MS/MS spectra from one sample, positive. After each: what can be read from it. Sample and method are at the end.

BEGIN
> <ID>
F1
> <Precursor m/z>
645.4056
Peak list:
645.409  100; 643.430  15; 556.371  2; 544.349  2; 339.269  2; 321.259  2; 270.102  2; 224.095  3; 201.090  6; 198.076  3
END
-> No confident match or formula. Retention time: 327 s.

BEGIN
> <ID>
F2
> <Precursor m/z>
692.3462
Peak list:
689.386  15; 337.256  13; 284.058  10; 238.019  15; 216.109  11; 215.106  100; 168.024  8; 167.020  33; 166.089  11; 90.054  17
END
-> Low-mass fragments fit 90.054 C3H8NO2+. Retention time: 328 s.

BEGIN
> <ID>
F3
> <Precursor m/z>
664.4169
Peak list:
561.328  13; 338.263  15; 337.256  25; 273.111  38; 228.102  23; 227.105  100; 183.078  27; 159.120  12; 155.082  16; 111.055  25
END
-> No annotation. Retention time: 330 s.

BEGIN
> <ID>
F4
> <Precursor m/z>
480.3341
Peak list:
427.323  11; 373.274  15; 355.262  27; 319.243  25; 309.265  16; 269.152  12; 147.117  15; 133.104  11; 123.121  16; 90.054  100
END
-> Best ion formula, uncertain: C27H46NO6+. Likely class: Steroids and steroid derivatives. (p = 0.90). Retention time: 331 s.
Peaks:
  373.274 C24H37O3+
  355.262 C24H35O2+
  319.243 C24H31+
  147.117 C11H15+
  90.054 C3H8NO2+

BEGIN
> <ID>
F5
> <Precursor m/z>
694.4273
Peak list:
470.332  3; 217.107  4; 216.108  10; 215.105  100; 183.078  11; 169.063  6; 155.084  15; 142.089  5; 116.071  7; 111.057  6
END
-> Low-mass fragments fit 116.071 C5H10NO2+, 111.057 C5H7N2O+. Retention time: 331 s.

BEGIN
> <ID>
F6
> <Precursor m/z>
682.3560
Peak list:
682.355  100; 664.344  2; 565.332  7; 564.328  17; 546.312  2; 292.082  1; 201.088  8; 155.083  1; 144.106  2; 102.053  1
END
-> Best ion formula, uncertain: C36H53NNaO10+. Another ion of the same compound would help confirm this. (p = 0.64). Retention time: 332 s.
Peaks:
  682.355 C36H53NNaO10+ precursor
  664.344 C36H51NNaO9+ (H2O lost)
  564.328 C32H47NNaO6+
  201.088 C11H14NaO2+

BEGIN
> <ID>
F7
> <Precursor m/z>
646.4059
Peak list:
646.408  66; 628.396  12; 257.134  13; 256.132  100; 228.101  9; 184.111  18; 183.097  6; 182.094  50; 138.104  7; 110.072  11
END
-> Losses from the precursor: H2O to 628.396. Tentative formulas, best first: C35H56N3O8+, score 0.27. Retention time: 332 s.

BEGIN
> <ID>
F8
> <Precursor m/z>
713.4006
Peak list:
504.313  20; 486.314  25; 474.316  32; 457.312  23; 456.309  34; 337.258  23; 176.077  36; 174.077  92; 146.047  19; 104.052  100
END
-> No annotation. Retention time: 333 s.

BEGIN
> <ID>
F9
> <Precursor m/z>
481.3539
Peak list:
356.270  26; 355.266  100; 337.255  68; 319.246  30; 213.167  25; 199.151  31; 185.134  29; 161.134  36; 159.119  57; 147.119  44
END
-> The ion is C28H49O6+. Likely class: Steroids and steroid derivatives. (p = 1.00). Retention time: 333 s.
Peaks:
  319.246 C17H35O5+
  213.167 C16H21+
  199.151 C15H19+
  185.134 C14H17+
  161.134 C12H17+
  159.119 C12H15+
  147.119 C11H15+

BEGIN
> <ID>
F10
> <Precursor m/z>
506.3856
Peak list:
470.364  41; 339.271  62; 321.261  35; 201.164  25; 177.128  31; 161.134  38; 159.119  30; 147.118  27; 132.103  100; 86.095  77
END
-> [M+H]+ of C30H51NO5; a weak lead is leucinodeoxycholic acid, CC(C)CC(NC(=O)CCC(C)C1CCC2C3CCC4CC(O)CCC4(C)C3CC(O)C12C)C(=O)O or something close to it. Likely class: Steroids and steroid derivatives. (p = 0.52). Retention time: 340 s.
Chance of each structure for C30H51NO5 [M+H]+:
  leucinodeoxycholic acid, CC(C)CC(NC(=O)CCC(C)C1CCC2C3CCC4CC(O)CCC4(C)C3CC(O)C12C)C(=O)O: 0.29
  Ile-DCA, CCC(C)C(NC(=O)CCC(C)C1CCC2C3CCC4CC(O)CCC4(C)C3CC(O)C12C)C(=O)O: 0.11
  Leucine conjugated chenodeoxycholic acid, CC(C)CC(NC(=O)CCC(C)C1CCC2C3C(O)CC4CC(O)CCC4(C)C3CCC12C)C(=O)O: 0.03
  not listed: 0.57
Peaks:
  470.364 C30H48NO3+ (2 H2O lost)
  201.164 C15H21+
  177.128 C12H17O+
  161.134 C12H17+
  159.119 C12H15+
  147.118 C11H15+
  132.103 C6H14NO2+

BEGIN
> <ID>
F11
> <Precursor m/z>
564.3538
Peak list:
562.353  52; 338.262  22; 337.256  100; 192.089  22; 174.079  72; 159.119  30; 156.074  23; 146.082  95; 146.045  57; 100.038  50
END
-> Low-mass fragments fit 146.082 C6H12NO3+. Retention time: 342 s.

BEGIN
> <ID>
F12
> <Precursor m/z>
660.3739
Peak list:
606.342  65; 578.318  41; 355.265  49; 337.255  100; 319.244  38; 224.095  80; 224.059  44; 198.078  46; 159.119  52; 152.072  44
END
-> Likely formula C36H53NO10 ([M+H]+, ion C36H54NO10+). Likely class: Steroids and steroid derivatives. (p = 0.76). Retention time: 344 s.
Peaks:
  606.342 C36H48NO7+ (3 H2O lost)
  578.318 C34H44NO7+ (C2H10O3 lost)
  355.265 C24H35O2+
  337.255 C24H33O+
  319.244 C24H31+
  224.095 C11H14NO4+
  224.059 C10H10NO5+
  198.078 C9H12NO4+
  159.119 C12H15+
  152.072 C8H10NO2+

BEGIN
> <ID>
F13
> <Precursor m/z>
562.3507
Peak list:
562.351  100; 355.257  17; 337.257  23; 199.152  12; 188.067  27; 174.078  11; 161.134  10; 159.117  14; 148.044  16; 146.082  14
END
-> Tentatively Phe-DCA, CC(CCC(=O)NC(Cc1ccccc1)C(=O)O)C1CCC2C3CCC4CC(O)CCC4(C)C3CC(O)C12C (C33H49NO5, [M+Na]+). Likely class: Steroids and steroid derivatives. Another ion of the same compound would help confirm this. (p = 0.68). Retention time: 344 s.
Peaks:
  562.351 C33H49NNaO5+ precursor
  337.257 C24H33O+
  174.078 C7H12NO4+
  161.134 C12H17+
  159.117 C12H15+
  146.082 C6H12NO3+

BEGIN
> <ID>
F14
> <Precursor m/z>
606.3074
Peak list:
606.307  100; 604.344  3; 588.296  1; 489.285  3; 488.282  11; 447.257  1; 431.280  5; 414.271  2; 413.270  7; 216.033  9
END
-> Best ion formula, uncertain: C30H49NNaO8S+. (p = 0.67). Retention time: 346 s.
Peaks:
  606.307 C30H49NNaO8S+ precursor
  588.296 C30H47NNaO7S+ (H2O lost)

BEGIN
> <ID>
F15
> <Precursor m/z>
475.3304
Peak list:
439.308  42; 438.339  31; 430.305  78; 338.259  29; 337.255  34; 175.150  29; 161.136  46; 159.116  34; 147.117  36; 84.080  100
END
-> Losses from the precursor: 2 H2O to 439.308. Low-mass fragments fit 84.080 C5H10N+. Commonly read as 84.080 (lysine or pipecolate immonium), though other structures fit. Retention time: 350 s.

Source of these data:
MS platform: maXis
Run details: run type: standard; method: maXis Q-ToF LC-MS/MS; material: synthetic conjugated bile acid mixture (bile acids CA, CDCA, DCA, HDCA, UDCA, muricholic acids with amino acids)
Study: Synthetic Conjugated Bile Acid Mixtures qtof
